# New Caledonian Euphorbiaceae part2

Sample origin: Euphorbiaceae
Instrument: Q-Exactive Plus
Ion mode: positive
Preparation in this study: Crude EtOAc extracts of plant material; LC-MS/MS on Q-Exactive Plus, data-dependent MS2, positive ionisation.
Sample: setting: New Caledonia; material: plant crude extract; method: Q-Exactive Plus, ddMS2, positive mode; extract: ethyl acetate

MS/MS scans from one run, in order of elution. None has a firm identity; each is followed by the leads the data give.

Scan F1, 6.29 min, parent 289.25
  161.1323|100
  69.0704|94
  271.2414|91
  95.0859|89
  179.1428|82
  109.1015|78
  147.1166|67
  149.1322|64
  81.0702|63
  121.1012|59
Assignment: Fragments with one fitting formula: 109.1015 C8H13+, 95.0859 C7H11+, 81.0702 C6H9+, 69.0704 C5H9+. No formula scored well. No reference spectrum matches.

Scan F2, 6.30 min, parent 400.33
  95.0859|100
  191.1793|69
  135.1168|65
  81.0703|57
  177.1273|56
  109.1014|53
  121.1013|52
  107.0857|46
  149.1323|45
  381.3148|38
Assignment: Ion formula probably C27H43O2+. The selected precursor is its M+1 isotope peak.

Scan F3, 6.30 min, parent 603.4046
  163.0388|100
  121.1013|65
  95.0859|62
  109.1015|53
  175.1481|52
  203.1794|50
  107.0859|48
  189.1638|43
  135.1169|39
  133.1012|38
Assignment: Fragments with one fitting formula: 135.1169 C10H15+, 133.1012 C10H13+, 109.1015 C8H13+, 107.0859 C8H11+, 95.0859 C7H11+. No formula scored well. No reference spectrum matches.

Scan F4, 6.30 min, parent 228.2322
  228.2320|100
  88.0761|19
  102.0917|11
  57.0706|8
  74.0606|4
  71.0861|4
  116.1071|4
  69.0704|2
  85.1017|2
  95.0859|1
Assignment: Fragments with one fitting formula: 116.1071 C6H14NO+, 102.0917 C5H12NO+, 88.0761 C4H10NO+, 85.1017 C6H13+, 74.0606 C3H8NO+, 71.0861 C5H11+, 69.0704 C5H9+. No formula scored well. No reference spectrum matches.

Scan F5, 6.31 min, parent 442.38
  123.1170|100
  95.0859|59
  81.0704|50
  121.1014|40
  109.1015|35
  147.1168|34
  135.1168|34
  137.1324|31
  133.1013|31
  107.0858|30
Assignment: Fragments with one fitting formula: 147.1168 C11H15+, 137.1324 C10H17+, 135.1168 C10H15+, 133.1013 C10H13+, 123.1170 C9H15+, 109.1015 C8H13+, 107.0858 C8H11+, 95.0859 C7H11+, 81.0704 C6H9+. No formula scored well. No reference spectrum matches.

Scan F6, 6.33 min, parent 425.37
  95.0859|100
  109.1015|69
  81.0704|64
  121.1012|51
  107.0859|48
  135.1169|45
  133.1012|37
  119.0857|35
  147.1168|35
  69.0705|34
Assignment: Fragments with one fitting formula: 147.1168 C11H15+, 135.1169 C10H15+, 133.1012 C10H13+, 119.0857 C9H11+, 109.1015 C8H13+, 107.0859 C8H11+, 95.0859 C7H11+, 81.0704 C6H9+, 69.0705 C5H9+. No formula scored well. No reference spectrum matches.

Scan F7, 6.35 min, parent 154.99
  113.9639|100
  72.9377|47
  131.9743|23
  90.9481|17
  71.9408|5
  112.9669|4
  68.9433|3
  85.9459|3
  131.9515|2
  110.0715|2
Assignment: Reads as inorganic or metal-containing ion.

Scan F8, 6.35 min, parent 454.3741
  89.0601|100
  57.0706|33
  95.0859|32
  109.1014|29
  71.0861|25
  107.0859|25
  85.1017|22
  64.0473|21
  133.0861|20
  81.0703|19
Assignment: Fragments with one fitting formula: 133.0861 C6H13O3+, 109.1014 C8H13+, 107.0859 C8H11+, 95.0859 C7H11+, 89.0601 C4H9O2+, 85.1017 C6H13+, 81.0703 C6H9+, 71.0861 C5H11+. Possible markers: 133.0861 (polyethylene glycol unit), 89.0601 (polyethylene glycol unit). No formula scored well. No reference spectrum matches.
